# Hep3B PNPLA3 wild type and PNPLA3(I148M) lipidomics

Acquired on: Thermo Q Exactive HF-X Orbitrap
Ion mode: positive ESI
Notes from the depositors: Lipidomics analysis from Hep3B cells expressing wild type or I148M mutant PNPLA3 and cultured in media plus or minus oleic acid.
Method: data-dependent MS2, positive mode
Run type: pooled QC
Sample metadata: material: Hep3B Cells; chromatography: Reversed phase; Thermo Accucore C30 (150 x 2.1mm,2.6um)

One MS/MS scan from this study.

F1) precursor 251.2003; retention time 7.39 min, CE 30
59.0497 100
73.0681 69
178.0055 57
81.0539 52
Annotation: Tentative composition C16H27O2+. Some main peaks are unassigned, so the spectrum may be mixed. The spectrum may be mixed.
